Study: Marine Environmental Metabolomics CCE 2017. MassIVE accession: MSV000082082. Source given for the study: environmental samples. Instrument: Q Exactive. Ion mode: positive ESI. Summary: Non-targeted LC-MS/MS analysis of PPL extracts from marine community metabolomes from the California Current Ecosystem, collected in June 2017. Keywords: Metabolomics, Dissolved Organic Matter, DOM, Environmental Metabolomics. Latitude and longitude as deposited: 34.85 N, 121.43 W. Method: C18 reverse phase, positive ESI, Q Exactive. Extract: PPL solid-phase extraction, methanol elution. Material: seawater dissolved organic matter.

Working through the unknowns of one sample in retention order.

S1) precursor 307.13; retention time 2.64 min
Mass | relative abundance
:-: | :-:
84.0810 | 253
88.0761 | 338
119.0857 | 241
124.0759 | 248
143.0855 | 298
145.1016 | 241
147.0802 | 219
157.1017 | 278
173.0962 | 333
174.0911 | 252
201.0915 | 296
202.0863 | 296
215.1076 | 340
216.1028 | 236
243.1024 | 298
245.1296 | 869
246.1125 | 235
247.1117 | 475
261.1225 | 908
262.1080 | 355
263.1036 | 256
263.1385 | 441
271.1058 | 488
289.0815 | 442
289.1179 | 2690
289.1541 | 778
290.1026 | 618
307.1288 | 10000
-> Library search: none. No formula scored well. Low-mass fragments fit 143.0855 C11H11+, 124.0759 C7H10NO+, 119.0857 C9H11+, 88.0761 C4H10NO+, 84.0810 C5H10N+.

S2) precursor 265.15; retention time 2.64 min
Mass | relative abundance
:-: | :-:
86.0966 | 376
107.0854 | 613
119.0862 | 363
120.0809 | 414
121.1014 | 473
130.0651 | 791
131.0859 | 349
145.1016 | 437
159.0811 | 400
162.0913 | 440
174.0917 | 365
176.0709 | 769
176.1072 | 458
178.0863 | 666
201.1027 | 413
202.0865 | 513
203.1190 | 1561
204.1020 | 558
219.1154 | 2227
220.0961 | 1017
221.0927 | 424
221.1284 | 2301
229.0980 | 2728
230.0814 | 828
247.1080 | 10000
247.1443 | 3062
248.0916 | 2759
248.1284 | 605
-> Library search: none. No formula scored well. Low-mass fragments fit 130.0651 C9H8N+.

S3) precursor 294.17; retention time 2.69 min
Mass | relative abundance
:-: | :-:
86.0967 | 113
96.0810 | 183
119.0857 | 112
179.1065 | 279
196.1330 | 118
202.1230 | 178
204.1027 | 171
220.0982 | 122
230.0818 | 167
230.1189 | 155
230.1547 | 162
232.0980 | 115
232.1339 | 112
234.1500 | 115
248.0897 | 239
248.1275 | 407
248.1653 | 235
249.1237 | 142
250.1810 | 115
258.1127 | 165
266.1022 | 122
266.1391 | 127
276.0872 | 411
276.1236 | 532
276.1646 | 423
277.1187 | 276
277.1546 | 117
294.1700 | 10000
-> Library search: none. No formula scored well. Low-mass fragments fit 119.0857 C9H11+, 96.0810 C6H10N+, 86.0967 C5H12N+. Possible markers: 86.0967 (leucine or isoleucine immonium).

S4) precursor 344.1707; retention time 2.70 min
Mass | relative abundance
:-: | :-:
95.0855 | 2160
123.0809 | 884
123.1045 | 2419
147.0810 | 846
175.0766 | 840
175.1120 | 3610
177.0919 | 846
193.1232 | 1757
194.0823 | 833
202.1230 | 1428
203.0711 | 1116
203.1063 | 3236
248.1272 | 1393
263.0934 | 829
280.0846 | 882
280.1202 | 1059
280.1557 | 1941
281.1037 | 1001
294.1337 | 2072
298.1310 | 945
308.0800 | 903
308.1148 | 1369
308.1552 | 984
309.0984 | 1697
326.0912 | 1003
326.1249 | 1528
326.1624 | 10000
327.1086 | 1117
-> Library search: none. No formula scored well. Low-mass fragments fit 123.0809 C8H11O+, 95.0855 C7H11+.

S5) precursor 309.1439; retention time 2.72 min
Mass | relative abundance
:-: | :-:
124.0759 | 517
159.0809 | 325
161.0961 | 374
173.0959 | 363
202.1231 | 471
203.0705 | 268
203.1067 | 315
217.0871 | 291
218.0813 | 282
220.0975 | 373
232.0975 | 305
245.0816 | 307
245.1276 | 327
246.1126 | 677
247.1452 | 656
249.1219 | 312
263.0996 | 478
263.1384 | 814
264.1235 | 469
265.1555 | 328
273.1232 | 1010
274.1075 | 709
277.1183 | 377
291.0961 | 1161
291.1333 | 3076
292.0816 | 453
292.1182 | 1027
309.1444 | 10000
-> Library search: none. No formula scored well. Low-mass fragments fit 124.0759 C7H10NO+.

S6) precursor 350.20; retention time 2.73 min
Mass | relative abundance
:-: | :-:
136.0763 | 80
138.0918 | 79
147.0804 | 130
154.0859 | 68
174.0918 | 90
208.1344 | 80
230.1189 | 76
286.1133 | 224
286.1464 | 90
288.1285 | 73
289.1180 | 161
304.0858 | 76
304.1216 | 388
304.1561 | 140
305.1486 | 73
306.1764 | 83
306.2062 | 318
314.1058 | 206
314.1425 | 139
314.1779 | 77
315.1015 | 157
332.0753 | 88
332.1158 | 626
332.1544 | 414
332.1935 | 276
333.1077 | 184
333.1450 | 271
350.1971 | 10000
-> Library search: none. No formula scored well. Low-mass fragments fit 138.0918 C8H12NO+, 136.0763 C8H10NO+.

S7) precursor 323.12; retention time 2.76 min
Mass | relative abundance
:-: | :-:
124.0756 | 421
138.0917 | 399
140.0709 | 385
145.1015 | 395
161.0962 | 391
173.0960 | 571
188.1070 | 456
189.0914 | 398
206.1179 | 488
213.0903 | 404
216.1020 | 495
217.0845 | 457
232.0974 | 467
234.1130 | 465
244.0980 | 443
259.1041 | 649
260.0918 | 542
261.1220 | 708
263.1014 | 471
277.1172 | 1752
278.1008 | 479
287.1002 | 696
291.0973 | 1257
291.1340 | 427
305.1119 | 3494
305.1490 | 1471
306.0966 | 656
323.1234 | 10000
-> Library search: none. No formula scored well. Low-mass fragments fit 140.0709 C7H10NO2+, 138.0917 C8H12NO+.

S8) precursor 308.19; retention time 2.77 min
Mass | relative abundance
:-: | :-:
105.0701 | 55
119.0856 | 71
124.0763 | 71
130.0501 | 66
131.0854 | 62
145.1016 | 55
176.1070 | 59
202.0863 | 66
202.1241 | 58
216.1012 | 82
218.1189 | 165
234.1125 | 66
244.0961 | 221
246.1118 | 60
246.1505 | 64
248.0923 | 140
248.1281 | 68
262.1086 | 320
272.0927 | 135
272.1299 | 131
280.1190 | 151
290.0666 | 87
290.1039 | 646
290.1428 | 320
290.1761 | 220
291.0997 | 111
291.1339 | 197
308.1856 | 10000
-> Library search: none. No formula scored well. Low-mass fragments fit 131.0854 C10H11+, 119.0856 C9H11+, 105.0701 C8H9+.

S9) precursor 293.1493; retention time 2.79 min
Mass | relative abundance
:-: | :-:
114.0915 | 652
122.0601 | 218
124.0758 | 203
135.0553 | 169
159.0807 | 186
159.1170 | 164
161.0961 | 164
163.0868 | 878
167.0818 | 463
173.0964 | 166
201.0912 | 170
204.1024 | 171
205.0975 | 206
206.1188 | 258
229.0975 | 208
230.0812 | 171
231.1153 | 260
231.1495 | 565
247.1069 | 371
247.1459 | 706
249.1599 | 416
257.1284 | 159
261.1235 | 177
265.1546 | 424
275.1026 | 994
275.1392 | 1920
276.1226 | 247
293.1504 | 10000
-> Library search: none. No formula scored well. Low-mass fragments fit 167.0818 C8H11N2O2+, 159.1170 C12H15+, 124.0758 C7H10NO+, 122.0601 C7H8NO+, 114.0915 C6H12NO+.

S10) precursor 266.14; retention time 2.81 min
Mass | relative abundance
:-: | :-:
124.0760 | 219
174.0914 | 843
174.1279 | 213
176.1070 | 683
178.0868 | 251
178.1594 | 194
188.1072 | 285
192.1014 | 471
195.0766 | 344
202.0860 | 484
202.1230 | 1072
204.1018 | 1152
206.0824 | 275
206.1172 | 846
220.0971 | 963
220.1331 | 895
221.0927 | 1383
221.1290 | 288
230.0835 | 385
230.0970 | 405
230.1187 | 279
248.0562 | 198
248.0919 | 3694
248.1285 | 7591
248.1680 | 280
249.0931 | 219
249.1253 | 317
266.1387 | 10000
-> Likely calcium adduct ion: CaC11H25NO2Na+. (p = 0.70)

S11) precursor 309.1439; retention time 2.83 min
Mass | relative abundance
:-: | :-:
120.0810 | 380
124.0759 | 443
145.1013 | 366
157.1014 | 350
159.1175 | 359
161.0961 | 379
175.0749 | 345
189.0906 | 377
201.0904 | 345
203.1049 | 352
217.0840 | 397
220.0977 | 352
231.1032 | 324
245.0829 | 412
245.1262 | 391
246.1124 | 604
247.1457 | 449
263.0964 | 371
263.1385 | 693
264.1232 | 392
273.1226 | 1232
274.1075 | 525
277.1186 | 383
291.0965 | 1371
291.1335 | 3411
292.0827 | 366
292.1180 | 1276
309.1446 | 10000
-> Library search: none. No formula scored well. Low-mass fragments fit 124.0759 C7H10NO+, 120.0810 C8H10N+.

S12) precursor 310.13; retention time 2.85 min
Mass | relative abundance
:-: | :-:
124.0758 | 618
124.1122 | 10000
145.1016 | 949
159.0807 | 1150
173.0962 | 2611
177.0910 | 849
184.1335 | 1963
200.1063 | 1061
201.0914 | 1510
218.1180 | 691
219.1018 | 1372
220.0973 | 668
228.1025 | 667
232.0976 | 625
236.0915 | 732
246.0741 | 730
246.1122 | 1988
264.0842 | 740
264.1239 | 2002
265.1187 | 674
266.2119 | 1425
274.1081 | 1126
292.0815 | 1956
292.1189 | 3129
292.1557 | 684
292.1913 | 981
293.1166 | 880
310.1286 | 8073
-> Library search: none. No formula scored well. Low-mass fragments fit 124.1122 C8H14N+, 124.0758 C7H10NO+.

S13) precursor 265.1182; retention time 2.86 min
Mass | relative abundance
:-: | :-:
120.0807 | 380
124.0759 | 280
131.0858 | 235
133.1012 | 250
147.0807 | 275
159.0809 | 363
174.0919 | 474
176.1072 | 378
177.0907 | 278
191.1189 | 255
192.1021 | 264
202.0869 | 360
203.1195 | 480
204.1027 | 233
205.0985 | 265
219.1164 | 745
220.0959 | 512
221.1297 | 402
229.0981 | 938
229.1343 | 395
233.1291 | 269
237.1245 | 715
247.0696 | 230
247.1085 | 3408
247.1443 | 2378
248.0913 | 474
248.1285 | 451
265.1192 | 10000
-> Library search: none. No formula scored well. Low-mass fragments fit 131.0858 C10H11+, 124.0759 C7H10NO+, 120.0807 C8H10N+.

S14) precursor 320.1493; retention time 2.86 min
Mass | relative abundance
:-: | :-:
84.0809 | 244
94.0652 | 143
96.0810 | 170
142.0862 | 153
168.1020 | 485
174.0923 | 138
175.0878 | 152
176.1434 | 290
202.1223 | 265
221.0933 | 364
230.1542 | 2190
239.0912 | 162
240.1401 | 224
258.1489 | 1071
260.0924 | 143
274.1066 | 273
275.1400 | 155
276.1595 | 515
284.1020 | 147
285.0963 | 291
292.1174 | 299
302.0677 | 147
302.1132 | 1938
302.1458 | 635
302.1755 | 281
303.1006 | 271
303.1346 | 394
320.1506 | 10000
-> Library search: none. No formula scored well. Low-mass fragments fit 96.0810 C6H10N+, 94.0652 C6H8N+, 84.0809 C5H10N+.

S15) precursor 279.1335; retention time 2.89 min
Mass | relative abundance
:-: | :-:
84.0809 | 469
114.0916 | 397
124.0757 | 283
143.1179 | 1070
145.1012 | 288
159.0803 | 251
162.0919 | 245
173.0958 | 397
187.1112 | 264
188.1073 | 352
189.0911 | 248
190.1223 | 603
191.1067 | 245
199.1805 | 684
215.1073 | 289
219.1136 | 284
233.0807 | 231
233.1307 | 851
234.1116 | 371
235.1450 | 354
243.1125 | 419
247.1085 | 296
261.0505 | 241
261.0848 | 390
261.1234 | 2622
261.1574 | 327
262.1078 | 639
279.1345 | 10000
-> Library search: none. No formula scored well. Low-mass fragments fit 143.1179 C7H15N2O+, 124.0757 C7H10NO+, 114.0916 C6H12NO+, 84.0809 C5H10N+. Possible markers: 84.0809 (lysine or pipecolate immonium).

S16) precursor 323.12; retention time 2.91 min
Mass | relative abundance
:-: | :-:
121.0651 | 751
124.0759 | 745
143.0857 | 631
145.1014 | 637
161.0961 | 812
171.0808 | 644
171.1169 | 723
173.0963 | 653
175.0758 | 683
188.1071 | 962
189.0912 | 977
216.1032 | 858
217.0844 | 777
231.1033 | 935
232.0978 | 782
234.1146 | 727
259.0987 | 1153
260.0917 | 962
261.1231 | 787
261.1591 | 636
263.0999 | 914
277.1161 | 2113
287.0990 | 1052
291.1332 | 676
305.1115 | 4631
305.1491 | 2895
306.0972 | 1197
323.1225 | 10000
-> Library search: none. No formula scored well. Low-mass fragments fit 171.1169 C13H15+, 143.0857 C11H11+, 124.0759 C7H10NO+, 121.0651 C8H9O+.

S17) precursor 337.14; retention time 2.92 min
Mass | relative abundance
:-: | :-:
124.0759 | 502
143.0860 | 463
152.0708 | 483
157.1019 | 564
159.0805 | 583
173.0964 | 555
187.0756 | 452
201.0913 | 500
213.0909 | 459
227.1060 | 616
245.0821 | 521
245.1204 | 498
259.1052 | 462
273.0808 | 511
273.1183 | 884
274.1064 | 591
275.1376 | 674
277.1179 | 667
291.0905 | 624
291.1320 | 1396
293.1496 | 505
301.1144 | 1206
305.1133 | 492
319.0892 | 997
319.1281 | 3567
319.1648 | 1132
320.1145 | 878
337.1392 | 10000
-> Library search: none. No formula scored well. Low-mass fragments fit 152.0708 C8H10NO2+, 143.0860 C11H11+, 124.0759 C7H10NO+.

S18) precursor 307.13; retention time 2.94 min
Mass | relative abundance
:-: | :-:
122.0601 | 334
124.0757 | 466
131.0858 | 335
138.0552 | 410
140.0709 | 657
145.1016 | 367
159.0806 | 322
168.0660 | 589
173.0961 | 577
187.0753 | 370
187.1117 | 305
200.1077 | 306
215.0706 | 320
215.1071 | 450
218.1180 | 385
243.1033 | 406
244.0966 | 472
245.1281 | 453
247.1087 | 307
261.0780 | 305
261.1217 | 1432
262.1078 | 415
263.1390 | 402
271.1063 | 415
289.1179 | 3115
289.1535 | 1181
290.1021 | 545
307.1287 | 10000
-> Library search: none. No formula scored well. Low-mass fragments fit 168.0660 C8H10NO3+, 140.0709 C7H10NO2+, 138.0552 C7H8NO2+, 131.0858 C10H11+, 124.0757 C7H10NO+, 122.0601 C7H8NO+.

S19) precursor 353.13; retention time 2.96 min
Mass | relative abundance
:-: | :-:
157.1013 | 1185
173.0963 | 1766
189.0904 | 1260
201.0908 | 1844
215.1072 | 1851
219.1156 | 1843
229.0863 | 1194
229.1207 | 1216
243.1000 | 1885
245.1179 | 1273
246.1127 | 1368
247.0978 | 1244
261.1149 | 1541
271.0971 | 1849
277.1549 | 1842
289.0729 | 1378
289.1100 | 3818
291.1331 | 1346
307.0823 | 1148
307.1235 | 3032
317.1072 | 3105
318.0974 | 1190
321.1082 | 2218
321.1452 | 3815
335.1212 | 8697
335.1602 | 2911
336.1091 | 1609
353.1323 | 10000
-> Likely calcium adduct ion: CaC16H26N2O2Cl+. (p = 0.68)
